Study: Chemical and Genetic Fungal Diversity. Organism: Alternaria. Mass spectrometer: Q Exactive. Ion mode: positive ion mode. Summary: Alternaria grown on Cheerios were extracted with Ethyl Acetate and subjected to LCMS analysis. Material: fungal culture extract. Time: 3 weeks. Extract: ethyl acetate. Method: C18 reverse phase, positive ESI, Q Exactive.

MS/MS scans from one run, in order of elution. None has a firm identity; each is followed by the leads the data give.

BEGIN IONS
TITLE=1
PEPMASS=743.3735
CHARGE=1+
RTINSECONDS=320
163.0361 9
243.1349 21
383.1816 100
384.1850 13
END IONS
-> Best ion formula, uncertain: C42H56NaO10+.
Peaks: 163.0361 C7H8NaO3+; 243.1349 C14H20NaO2+; 383.1816 C21H28NaO5+

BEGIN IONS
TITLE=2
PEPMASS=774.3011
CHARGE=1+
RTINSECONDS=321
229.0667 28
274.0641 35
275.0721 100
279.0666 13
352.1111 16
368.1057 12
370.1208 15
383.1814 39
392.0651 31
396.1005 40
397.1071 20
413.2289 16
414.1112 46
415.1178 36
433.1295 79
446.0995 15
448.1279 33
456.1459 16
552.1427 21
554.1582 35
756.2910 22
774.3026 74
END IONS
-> Mass differences fit H2O to 756.2910.

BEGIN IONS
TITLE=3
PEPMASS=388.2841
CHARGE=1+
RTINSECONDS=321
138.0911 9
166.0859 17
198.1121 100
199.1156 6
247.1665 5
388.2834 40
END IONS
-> Fragments with one fitting formula: 138.0911 C8H12NO+. Formula candidates: C24H38NO3+ (score 0.45, explains 75%).

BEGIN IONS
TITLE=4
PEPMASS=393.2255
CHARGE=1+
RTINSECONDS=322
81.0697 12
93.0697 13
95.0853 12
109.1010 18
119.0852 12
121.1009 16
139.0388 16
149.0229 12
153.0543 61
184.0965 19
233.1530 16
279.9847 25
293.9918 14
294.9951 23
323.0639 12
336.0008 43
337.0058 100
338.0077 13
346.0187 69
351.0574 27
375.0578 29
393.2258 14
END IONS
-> Ion formula C22H33O6+; adduct and structure open. A better scan would help confirm this.

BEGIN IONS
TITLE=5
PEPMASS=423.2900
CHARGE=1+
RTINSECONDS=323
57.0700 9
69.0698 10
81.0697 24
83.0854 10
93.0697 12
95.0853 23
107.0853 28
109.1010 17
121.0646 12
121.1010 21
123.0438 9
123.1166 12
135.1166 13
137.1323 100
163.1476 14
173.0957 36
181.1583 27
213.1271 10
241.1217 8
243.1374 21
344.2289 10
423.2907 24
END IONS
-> Best ion formula, uncertain: C28H39O3+.
Peaks: 57.0700 C4H9+; 69.0698 C5H9+; 81.0697 C6H9+; 83.0854 C6H11+; 93.0697 C7H9+; 95.0853 C7H11+; 107.0853 C8H11+; 109.1010 C8H13+; 121.0646 C8H9O+; 123.0438 C7H7O2+; 123.1166 C9H15+; 135.1166 C10H15+; 137.1323 C10H17+; 163.1476 C12H19+; 173.0957 C12H13O+; 181.1583 C12H21O+; 213.1271 C15H17O+; 241.1217 C16H17O2+; 243.1374 C16H19O2+; 423.2907 C28H39O3+ precursor

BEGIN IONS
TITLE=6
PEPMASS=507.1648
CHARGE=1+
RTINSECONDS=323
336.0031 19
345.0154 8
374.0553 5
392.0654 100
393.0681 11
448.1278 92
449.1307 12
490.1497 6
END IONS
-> Unknown.

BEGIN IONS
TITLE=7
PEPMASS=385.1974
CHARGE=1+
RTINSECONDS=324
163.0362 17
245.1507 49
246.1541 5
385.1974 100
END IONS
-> Likely formula C21H30O5 ([M+Na]+, ion C21H30NaO5+).
Peaks: 163.0362 C7H8NaO3+; 245.1507 C14H22NaO2+; 385.1974 C21H30NaO5+ precursor
Possible structures for C21H30O5 [M+Na]+ (probability): Talarolutin A, CC1CC(=O)C2=C(O1)OC1(C)CCC3C(C)(C)C(O)CC(=O)C3(C)C1C2, p=6%; CC1CC(=O)C2=C(O1)OC1(C)CCC3(O)C(C)(C)CCC(=O)C3(C)C1C2, p=4%; other, p=90%

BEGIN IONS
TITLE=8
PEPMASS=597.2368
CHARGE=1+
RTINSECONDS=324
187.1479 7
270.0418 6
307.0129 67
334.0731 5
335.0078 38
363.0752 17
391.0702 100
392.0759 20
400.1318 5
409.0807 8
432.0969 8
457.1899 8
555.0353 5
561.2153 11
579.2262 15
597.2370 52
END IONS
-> Mass differences fit H2O to 579.2262, 2 H2O to 561.2153. Formula candidates: C30H37N4O7S+ (score 0.11, explains 97%).
